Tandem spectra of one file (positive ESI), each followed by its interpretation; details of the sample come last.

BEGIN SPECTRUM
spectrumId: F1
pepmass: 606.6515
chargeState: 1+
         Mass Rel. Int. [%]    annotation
      280.300             1
      294.316            18    C20H40N+
      295.319             2
      296.332             4    C20H42N+
      298.310             1   C19H40NO+
      300.327             1
      338.378             1    C23H48N+
      350.379             4    C24H48N+
      351.383             1
      352.394            18    C24H50N+
      353.397             3
      354.374             1
      356.389             2   C23H50NO+
      495.267             1
      588.645            15 C41H82N+ (H2O lost)
      589.648             4
      606.655           100   precursor
END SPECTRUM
Ion formula probably C41H84NO+. Observed at 69.9 min.
Ranked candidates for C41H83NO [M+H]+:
CCCCCCCCC=CCCCCCCCC[N+](C)([O-])CCCCCCCCCCCCCCCCCCCCCC (in silico) (19%)
none of these (81%)

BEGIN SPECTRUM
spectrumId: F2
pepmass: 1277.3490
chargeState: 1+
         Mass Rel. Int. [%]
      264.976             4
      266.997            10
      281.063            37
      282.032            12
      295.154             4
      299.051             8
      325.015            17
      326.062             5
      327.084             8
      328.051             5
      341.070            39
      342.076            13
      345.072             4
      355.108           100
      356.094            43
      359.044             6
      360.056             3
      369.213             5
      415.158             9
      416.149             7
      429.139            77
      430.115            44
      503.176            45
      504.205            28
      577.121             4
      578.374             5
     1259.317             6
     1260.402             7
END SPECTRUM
Reads as siloxane background ion. This scan alone may not settle the call. Observed at 70.0 min.

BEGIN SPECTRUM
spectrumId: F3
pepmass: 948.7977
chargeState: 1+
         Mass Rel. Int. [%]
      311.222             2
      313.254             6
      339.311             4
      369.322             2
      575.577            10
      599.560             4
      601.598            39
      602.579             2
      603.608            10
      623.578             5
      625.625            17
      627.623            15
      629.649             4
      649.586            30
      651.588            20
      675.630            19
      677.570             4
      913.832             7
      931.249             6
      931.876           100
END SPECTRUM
Ion formula probably C61H106NO6+. Observed at 70.0 min.

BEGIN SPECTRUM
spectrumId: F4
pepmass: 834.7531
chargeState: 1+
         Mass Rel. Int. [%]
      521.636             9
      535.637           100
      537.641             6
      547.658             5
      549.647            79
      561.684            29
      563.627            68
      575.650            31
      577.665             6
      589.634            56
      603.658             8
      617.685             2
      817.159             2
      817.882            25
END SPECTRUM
Ion formula probably C52H100NO6+. This scan alone may not settle the call. Observed at 70.0 min.

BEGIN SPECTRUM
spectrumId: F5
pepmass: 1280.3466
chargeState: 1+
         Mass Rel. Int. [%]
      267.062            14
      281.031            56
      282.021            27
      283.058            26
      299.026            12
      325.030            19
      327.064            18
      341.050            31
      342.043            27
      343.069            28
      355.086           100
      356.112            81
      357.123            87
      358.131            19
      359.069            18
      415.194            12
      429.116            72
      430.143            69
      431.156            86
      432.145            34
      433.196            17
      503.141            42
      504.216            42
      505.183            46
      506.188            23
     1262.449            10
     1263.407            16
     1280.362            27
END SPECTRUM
Reads as siloxane background ion. This scan alone may not settle the call. Observed at 70.0 min.

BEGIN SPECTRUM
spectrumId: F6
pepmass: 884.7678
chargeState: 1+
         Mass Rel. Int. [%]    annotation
      184.006             6
      269.201             4
      287.212             8
      295.196             2
      299.245             3
      313.253            10    C22H33O+
      369.298             2
      537.566            35
      551.575            14   C37H75O2+
      563.585           100
      565.590             3
      577.589             2
      585.549             6
      597.567             9
      599.570            11
      611.583            38
      613.598             3
      625.594            24   C43H77O2+
      639.591             8   C40H79O5+
      849.761             7
      865.916             2
      867.765            94 C56H101NO5+•
END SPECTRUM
Ion formula probably C56H102NO6+. This scan alone may not settle the call. Observed at 70.1 min.

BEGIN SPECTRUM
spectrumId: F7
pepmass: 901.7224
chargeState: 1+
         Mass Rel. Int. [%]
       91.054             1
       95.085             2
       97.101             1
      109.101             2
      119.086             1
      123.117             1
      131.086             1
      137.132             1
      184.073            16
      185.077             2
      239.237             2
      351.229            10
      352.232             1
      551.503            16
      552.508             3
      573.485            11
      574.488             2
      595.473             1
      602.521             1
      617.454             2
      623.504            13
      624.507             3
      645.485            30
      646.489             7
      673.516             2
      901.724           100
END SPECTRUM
Fragments with one fitting formula: 109.101 C8H13+, 95.085 C7H11+. No formula scored well. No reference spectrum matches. Observed at 70.1 min.

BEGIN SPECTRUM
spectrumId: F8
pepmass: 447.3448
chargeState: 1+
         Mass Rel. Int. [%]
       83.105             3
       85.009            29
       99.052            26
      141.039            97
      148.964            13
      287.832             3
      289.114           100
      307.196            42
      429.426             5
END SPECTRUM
Ion formula probably C28H47O4+. This scan alone may not settle the call. Much of the strong signal is not assigned to this ion. Observed at 70.2 min.

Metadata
Sample origin: Homo sapiens
MS platform: LTQ Orbitrap Velos
Preparation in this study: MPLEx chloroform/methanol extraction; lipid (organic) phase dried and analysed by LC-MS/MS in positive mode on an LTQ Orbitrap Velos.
Material: Calu-3 2B4 cells
Method: lipidomics, positive mode
Treatment: MERS-CoV delta4b mutant infection
Time: 0 hours
Study: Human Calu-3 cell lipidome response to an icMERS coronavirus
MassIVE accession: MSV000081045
